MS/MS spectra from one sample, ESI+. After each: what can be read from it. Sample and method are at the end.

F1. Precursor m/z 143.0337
* 143.0336 999 precursor
* 79.0178 508 C5H3O+ (loss of CH2O2 + H2O)
* 88.0230 287
* 125.0231 268 C6H5O3+ (loss of H2O)
* 102.0337 138
* 85.0283 103 C4H5O2+ (loss of C2H2O2)
* 111.0390 92
* 71.0491 75 C4H7O+ (loss of C2O3)
* 70.0126 74
* 97.0283 74 C5H5O2+ (loss of CH2O2)
* 56.9650 59
* 120.0234 47
* 85.0646 42
* 107.0853 41
* 125.0960 40
* 98.0599 39
* 69.0335 30 C4H5O+ (loss of C2H2O3)
* 126.0549 28
Annotation?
C6H7O4+; most likely C6H6O4 as [M+H]+. No structure assigned. (p = 0.71). RT = 5.2 min

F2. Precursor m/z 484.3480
* 101.0596 999 C5H9O2+
* 89.0596 222 C4H9O2+
* 133.0858 142 C6H13O3+
* 283.1747 142 C12H27O7+
* 59.0494 111 C3H7O+
* 177.1123 47 C8H17O4+
* 117.0908 37
* 102.0630 34
* 97.1011 30
* 69.0699 30
* 159.1015 29
* 83.0854 23
* 449.3476 22
* 467.3167 21
Annotation?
C23H50NO9+; most likely C23H46O9 as [M+NH4]+. No structure assigned. (p = 0.86). RT = 5.3 min

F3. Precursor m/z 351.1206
* 351.1193 999 precursor
* 89.0596 866 C4H9O2+
* 133.0858 389 C6H13O3+
* 71.0855 373 C5H11+
* 57.0701 227 C4H9+
* 105.0698 169 C8H9+
* 129.0698 140 C10H9+
* 239.1481 106
* 91.0540 97 C7H7+
* 95.0854 93 C7H11+
* 81.0698 84 C6H9+
* 107.0853 81 C8H11+
* 93.0696 79 C7H9+
* 279.0623 78 C12H16KO5+ (loss of C4H8O)
* 133.1006 69 C10H13+
* 69.0698 63 C5H9+
* 333.2053 60
* 109.1010 60 C8H13+
What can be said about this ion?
Tentative composition C16H24KO6+. (p = 0.59). RT = 5.7 min

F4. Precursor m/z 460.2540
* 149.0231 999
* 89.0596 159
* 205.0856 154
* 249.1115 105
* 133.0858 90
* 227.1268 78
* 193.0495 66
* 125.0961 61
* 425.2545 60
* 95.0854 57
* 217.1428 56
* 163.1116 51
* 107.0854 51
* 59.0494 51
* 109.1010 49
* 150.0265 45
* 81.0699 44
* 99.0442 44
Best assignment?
Small ions: 163.1116 C11H15O+, 133.0858 C6H13O3+, 125.0961 C8H13O+, 107.0854 C8H11+, 95.0854 C7H11+, 89.0596 C4H9O2+, 59.0494 C3H7O+. Often a marker: 89.0596 (polyethylene glycol unit); isomers are possible. No formula scored well. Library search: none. RT = 5.1 min

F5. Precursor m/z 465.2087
* 465.2091 999 precursor
* 149.0596 223 C9H9O2+
* 221.0547 202
* 261.1306 187 C10H22NaO6+
* 351.1173 172
* 429.2479 127
* 241.1430 111 C13H21O4+
* 149.0233 109 C8H5O3+
* 227.1273 98 C12H19O4+
* 89.0596 71 C4H9O2+
* 125.0959 63 C8H13O+
* 245.1377 61 C12H21O5+
* 115.0753 61 C6H11O2+
* 203.1273 58 C10H19O4+
* 249.1103 57 C12H18NaO4+
* 193.0859 57 C11H13O3+
* 189.1118 56 C9H17O4+
* 150.0631 52
Annotation?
Tentative composition C22H34NaO9+. Another ion of the same compound would help confirm this. (p = 0.64). RT = 5.1 min

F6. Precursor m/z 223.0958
* 149.0231 999 C8H5O3+ (loss of C4H10O)
* 223.0960 329 precursor
* 159.9688 138
* 113.9636 93
* 141.9583 86
* 182.9849 78
* 150.0263 57
* 209.0832 52
* 200.9723 51
* 131.9741 47
* 196.1116 41
* 73.0284 39
* 205.1217 32
* 199.9963 32
* 155.9745 32
* 95.0854 29
* 57.0708 27
* 95.0492 27
Annotation?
Tentatively Diethyl phthalate, CCOC(=O)c1ccccc1C(=O)OCC (C12H14O4, [M+H]+). (p = 0.52). RT = 5.6 min.
Chance of each structure for C12H14O4 [M+H]+: 0.52 Diethyl phthalate, CCOC(=O)c1ccccc1C(=O)OCC; 0.04 3,3-diethoxy-2-benzofuran-1-one, CCOC1(OCC)OC(=O)c2ccccc21; 0.03 2,2-diethoxy-1-benzofuran-3-one, CCOC1(OCC)Oc2ccccc2C1=O; 0.41 other

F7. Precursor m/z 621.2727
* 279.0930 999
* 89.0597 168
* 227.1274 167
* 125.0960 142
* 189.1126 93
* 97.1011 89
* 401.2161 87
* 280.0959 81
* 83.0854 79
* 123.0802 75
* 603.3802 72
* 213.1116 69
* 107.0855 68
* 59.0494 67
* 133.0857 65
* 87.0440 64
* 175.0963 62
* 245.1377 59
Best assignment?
Small ions: 133.0857 C6H13O3+, 125.0960 C8H13O+, 123.0802 C8H11O+, 107.0855 C8H11+, 97.1011 C7H13+, 89.0597 C4H9O2+, 87.0440 C4H7O2+, 83.0854 C6H11+, 59.0494 C3H7O+. Often a marker: 89.0597 (polyethylene glycol unit); isomers are possible. No formula scored well. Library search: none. RT = 5.0 min

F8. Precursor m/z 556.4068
* 59.0493 999 C3H7O+
* 117.0909 412 C6H13O2+
* 115.0752 345 C6H11O2+
* 169.1584 264 C11H21O+
* 89.0596 222 C4H9O2+
* 133.0858 159 C6H13O3+
* 175.1327 158 C9H19O3+
* 99.0803 133 C6H11O+
* 57.0337 96 C3H5O+
* 125.0959 84 C8H13O+
* 97.0647 80 C6H9O+
* 233.1740 58 C12H25O4+
* 177.1122 55 C8H17O4+
* 71.0855 50 C5H11+
* 95.0854 46 C7H11+
* 107.0855 42 C8H11+
* 97.1011 38
* 227.1274 37
Identity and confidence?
C27H58NO10+; most likely C27H54O10 as [M+NH4]+. No structure assigned. Likely class: Organooxygen compounds. (p = 0.89). RT = 5.3 min.
Chance of each structure for C27H54O10 [M+NH4]+: 0.11 CC(O)COC(C)COC(C)COC(C)COC(C)COC(C)COC(C)COC(C)COCC1CO1 (in silico); 0.03 CC(CO)OCC(C)OCC(C)OCC(C)OCC(C)OCC(C)OCC(C)OCC(C)OCC1CO1 (in silico); 0.86 other

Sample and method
Source given for the study: built environment
Instrument: Q Exactive
Preparation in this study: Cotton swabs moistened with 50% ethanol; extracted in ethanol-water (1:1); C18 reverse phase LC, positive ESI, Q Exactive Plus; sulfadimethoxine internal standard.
Extract: 50% ethanol
Surface location: floor_Lab
Material: linoleum surface swab
Setting: research building
Method: C18 positive ESI Q Exactive Plus
Dataset: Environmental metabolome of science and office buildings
Keywords: built environment
MassIVE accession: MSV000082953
